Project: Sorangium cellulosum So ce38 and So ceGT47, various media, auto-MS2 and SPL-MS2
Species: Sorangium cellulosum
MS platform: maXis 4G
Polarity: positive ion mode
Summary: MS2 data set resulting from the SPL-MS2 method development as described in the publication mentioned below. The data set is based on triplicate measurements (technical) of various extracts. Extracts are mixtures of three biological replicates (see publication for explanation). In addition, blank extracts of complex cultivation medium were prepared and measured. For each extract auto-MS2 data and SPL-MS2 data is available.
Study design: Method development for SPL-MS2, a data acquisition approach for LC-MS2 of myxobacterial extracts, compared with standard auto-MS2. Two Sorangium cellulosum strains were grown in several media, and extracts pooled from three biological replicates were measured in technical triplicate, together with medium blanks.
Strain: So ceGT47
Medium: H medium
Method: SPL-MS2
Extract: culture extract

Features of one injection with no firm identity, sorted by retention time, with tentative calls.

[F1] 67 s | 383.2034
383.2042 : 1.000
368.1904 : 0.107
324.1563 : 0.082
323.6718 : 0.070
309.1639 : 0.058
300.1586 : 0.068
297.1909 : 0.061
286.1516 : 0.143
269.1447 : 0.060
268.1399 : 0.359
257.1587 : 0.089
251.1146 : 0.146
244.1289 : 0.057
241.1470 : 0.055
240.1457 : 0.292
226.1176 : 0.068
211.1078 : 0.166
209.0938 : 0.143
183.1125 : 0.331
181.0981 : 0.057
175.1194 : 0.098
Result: Tentative composition C16H27N6O5+. (p = 0.63).
Peak assignments: 175.1194 C6H15N4O2+ | 181.0981 C9H13N2O2+ | 183.1125 C9H15N2O2+ | 209.0938 C13H11N3+• | 211.1078 C10H15N2O3+ | 226.1176 C10H16N3O3+ | 240.1457 C10H18N5O2+ | 244.1289 C10H18N3O4+ | 251.1146 C11H15N4O3+ | 257.1587 C11H21N4O3+ | 268.1399 C11H18N5O3+ | 286.1516 C11H20N5O4+ loss of C5H7NO | 297.1909 C14H25N4O3+ loss of C2H2N2O2 | 324.1563 C15H22N3O5+ loss of CH5N3 | 383.2042 C16H27N6O5+ (precursor)

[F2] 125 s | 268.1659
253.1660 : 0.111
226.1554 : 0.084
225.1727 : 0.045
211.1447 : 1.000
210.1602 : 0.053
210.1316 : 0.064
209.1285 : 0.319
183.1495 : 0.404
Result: Tentative composition C13H22N3O3+. A better scan would help confirm this. (p = 0.53).
Peak assignments: 183.1495 C10H19N2O+ loss of C3H3NO2 | 209.1285 C11H17N2O2+ loss of C2H5NO | 210.1602 C11H20N3O+ loss of C2H2O2 | 211.1447 C11H19N2O2+ loss of C2H3NO | 226.1554 C11H20N3O2+ loss of C2H2O

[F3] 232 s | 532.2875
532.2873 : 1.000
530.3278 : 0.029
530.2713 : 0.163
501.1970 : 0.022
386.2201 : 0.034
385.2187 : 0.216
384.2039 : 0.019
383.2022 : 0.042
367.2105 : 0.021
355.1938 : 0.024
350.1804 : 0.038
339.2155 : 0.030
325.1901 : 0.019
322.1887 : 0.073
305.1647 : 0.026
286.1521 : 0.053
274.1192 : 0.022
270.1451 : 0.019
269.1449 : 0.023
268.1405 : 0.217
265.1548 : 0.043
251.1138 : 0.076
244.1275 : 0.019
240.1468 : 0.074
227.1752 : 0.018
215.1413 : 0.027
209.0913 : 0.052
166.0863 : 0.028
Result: Tentative composition C25H38N7O6+. (p = 0.57).
Peak assignments: 166.0863 C9H12NO2+ | 209.0913 C10H13N2O3+ | 215.1413 C13H17N3+• | 227.1752 C12H23N2O2+ | 251.1138 C11H15N4O3+ | 265.1548 C14H21N2O3+ | 268.1405 C11H18N5O3+ | 274.1192 C14H16N3O3+ | 286.1521 C11H20N5O4+ | 305.1647 C20H21N2O+ | 325.1901 C20H25N2O2+ | 355.1938 C23H23N4+ | 383.2022 C16H27N6O5+ | 385.2187 C16H29N6O5+ | 532.2873 C25H38N7O6+ (precursor)

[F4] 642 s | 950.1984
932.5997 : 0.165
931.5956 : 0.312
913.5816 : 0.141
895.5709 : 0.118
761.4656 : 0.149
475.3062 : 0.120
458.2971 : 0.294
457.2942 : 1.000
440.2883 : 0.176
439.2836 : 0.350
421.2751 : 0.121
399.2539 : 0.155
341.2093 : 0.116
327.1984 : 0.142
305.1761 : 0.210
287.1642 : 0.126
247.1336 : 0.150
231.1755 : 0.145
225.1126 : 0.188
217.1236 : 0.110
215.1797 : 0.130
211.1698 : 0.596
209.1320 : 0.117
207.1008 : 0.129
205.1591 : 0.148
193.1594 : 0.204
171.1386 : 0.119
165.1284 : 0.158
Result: By mass alone: 171.1386 C10H19O2+, 165.1284 C11H17O+.

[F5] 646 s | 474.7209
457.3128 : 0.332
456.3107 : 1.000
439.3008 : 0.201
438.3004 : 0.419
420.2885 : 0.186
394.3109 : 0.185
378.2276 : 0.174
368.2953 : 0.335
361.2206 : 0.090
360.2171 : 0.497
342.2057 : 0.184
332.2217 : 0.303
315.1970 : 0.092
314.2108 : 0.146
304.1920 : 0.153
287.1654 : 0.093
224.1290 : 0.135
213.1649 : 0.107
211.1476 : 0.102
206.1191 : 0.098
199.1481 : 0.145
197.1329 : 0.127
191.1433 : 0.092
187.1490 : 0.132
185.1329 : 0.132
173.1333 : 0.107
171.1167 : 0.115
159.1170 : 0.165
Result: By mass alone: 173.1333 C13H17+, 171.1167 C13H15+, 159.1170 C12H15+.
